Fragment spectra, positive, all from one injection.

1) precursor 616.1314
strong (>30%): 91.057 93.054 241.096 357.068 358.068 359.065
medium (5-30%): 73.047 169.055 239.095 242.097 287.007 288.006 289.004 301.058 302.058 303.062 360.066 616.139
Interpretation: No confident formula. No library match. Eluted at 8 s.

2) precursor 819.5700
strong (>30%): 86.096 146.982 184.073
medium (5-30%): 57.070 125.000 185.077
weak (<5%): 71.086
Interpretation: No confident formula. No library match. Eluted at 16 s.

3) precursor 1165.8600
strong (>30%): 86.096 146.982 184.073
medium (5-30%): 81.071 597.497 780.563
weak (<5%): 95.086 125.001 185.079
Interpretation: No confident formula. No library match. Eluted at 32 s.

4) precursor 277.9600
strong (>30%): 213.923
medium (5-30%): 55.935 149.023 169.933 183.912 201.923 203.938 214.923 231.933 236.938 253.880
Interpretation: Likely inorganic or metal-containing ion. (p = 0.80). Eluted at 48 s.

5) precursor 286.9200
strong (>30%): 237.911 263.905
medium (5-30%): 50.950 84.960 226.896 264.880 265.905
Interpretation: Likely inorganic or metal-containing ion. (p = 0.80). Eluted at 81 s.

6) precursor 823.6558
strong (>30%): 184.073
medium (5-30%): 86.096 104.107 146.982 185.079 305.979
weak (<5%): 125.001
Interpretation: No confident formula. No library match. Eluted at 305 s.

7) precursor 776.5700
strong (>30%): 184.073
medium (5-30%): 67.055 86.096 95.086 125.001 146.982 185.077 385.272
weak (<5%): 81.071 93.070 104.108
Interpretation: No confident formula. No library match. Eluted at 309 s.

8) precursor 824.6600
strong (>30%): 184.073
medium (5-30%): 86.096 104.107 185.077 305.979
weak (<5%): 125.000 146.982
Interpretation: No confident formula. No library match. Eluted at 317 s.

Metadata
Mass spectrometer: Q Exactive
Preparation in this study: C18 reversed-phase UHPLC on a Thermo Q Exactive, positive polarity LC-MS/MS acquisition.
Sample metadata: method: C18 RP-UHPLC, positive mode, Q Exactive; run type: pooled QC
Project: ONR HumanStudy
Repository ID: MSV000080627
